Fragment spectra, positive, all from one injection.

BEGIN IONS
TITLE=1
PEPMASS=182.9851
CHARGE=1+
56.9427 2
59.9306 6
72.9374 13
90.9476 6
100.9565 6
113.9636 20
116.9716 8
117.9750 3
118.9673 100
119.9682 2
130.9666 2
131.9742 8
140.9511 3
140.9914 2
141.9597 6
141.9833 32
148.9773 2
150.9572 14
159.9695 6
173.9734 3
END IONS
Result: Reads as inorganic or metal-containing ion. Eluted at 10.5 min.

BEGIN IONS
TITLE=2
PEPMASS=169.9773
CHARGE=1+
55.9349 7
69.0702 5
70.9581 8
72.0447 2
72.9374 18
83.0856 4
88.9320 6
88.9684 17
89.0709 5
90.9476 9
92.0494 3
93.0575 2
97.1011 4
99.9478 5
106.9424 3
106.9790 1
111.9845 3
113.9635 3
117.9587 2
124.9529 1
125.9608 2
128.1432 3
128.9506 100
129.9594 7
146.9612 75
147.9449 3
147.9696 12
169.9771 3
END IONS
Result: Reads as inorganic or metal-containing ion. Eluted at 10.7 min.

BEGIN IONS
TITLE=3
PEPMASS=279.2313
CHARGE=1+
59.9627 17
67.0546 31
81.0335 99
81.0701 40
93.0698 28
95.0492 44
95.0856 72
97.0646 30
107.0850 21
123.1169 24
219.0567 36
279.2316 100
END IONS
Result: [M+H]+ of C18H30O2; a weak lead is 1-(furan-2-yl)tetradecan-2-one, CCCCCCCCCCCCC(=O)Cc1ccco1 or something close to it. Eluted at 10.7 min.
Peak assignments: m/z 279.2316 C18H31O2+ precursor; m/z 123.1169 C9H15+ (C9H16O2 lost); m/z 107.0850 C8H11+ (C10H20O2 lost); m/z 97.0646 C6H9O+ (C12H22O lost); m/z 95.0856 C7H11+ (C11H20O2 lost); m/z 95.0492 C6H7O+ (C12H24O lost); m/z 93.0698 C7H9+ (C11H22O2 lost); m/z 81.0701 C6H9+ (C12H22O2 lost); m/z 81.0335 C5H5O+ (C13H26O lost); m/z 67.0546 C5H7+

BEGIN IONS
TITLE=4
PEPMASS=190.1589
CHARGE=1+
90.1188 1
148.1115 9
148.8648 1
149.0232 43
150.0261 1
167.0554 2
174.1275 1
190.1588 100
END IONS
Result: Ion formula C13H20N+; adduct and structure open. A better scan would help confirm this. Eluted at 10.7 min.

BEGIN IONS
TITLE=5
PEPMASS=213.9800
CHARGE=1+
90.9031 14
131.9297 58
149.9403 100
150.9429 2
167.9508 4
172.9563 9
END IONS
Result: Reads as inorganic or metal-containing ion. Eluted at 10.7 min.

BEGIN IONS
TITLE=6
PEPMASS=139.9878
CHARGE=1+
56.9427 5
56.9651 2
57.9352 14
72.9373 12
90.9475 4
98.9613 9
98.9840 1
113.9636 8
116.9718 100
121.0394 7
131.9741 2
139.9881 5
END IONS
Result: Reads as inorganic or metal-containing ion. Eluted at 10.8 min.

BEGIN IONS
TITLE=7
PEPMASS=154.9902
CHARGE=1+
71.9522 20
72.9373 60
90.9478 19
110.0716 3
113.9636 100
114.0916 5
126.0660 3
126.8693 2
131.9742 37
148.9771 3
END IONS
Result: Reads as inorganic or metal-containing ion. Eluted at 10.8 min.

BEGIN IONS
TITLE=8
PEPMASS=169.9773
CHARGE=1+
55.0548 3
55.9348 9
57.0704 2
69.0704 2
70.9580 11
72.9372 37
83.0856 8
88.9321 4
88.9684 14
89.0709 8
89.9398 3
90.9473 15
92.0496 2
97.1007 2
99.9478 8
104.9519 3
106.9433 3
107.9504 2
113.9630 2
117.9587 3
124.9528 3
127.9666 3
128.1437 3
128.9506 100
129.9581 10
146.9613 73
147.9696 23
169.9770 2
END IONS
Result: Reads as inorganic or metal-containing ion. Eluted at 10.8 min.

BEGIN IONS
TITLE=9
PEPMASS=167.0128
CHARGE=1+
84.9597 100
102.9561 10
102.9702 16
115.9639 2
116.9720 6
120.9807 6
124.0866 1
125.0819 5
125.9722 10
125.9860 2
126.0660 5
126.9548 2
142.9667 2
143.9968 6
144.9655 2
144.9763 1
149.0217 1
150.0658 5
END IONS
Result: Reads as inorganic or metal-containing ion. Eluted at 10.8 min.

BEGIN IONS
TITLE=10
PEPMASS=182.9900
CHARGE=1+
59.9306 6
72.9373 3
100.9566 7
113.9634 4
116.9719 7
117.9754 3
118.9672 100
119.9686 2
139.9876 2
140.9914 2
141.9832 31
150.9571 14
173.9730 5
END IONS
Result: Reads as inorganic or metal-containing ion. Eluted at 10.9 min.

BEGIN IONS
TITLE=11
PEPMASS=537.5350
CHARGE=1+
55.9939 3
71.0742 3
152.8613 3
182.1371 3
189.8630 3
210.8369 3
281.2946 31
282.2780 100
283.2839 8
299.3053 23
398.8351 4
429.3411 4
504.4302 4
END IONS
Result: [M+H]+ of C34H68N2O2; a weak lead is N-[2-(hexadecanoylamino)ethyl]hexadecanamide, CCCCCCCCCCCCCCCC(=O)NCCNC(=O)CCCCCCCCCCCCCCC or something close to it. Class: Fatty Acyls. Eluted at 10.9 min.
Structure candidates for C34H68N2O2 [M+H]+, most likely first: N-[2-(hexadecanoylamino)ethyl]hexadecanamide, CCCCCCCCCCCCCCCC(=O)NCCNC(=O)CCCCCCCCCCCCCCC (0.39); none of these (0.61)
Peak assignments: m/z 299.3053 C18H39N2O+; m/z 282.2780 C18H36NO+; m/z 281.2946 C18H37N2+

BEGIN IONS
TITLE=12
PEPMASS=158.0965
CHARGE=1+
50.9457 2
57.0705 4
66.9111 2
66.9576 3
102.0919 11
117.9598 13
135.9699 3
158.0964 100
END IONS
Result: Reads as inorganic or metal-containing ion. A better scan would help confirm this. Eluted at 10.9 min.

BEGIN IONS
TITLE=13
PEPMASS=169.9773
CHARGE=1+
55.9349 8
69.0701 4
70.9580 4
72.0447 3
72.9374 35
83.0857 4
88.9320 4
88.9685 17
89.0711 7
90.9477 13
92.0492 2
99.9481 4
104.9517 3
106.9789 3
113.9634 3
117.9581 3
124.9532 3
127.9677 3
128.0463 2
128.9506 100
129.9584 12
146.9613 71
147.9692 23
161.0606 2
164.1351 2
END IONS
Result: Reads as inorganic or metal-containing ion. Eluted at 11.0 min.

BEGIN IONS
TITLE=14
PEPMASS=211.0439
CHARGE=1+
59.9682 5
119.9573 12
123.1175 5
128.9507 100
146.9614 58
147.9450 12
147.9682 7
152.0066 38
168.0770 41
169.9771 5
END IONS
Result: Reads as inorganic or metal-containing ion. Eluted at 11.0 min.

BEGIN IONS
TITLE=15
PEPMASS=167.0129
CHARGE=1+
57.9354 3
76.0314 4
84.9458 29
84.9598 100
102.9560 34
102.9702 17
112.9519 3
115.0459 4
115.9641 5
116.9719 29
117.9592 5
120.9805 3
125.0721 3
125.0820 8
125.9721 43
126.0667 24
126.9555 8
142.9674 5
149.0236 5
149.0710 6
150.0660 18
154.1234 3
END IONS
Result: Reads as inorganic or metal-containing ion. Eluted at 11.0 min.

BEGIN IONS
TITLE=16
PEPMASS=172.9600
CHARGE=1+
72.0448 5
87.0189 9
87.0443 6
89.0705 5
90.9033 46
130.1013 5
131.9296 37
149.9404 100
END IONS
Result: Reads as inorganic or metal-containing ion. Eluted at 11.1 min.

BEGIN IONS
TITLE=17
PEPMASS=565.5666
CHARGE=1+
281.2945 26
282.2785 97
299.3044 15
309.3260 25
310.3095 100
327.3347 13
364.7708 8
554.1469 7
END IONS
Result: [M+H]+ of C36H72N2O2; a weak lead is N-[2-(hexadecanoylamino)ethyl]octadecanamide, CCCCCCCCCCCCCCCCCC(=O)NCCNC(=O)CCCCCCCCCCCCCCC or something close to it. Class: Fatty Acyls. Eluted at 11.1 min.
Structure candidates for C36H72N2O2 [M+H]+, most likely first: N-[2-(hexadecanoylamino)ethyl]octadecanamide, CCCCCCCCCCCCCCCCCC(=O)NCCNC(=O)CCCCCCCCCCCCCCC (0.43); none of these (0.57)
Peak assignments: m/z 310.3095 C20H40NO+; m/z 309.3260 C20H41N2+; m/z 299.3044 C18H39N2O+; m/z 282.2785 C18H36NO+; m/z 281.2945 C18H37N2+

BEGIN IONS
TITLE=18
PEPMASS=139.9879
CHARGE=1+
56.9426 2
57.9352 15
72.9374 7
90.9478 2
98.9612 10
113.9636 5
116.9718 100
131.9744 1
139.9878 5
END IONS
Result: Reads as inorganic or metal-containing ion. Eluted at 11.1 min.

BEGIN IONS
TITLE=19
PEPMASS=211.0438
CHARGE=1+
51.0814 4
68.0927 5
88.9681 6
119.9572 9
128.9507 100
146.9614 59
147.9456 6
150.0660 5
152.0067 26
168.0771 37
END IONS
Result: Reads as inorganic or metal-containing ion. Eluted at 11.2 min.

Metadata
Mass spectrometer: Q Exactive
Study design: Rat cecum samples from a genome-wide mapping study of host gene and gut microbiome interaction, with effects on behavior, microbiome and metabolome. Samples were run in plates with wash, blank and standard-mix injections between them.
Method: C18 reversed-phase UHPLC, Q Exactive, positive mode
Run type: blank
Dataset: SEED - Rat Cecum
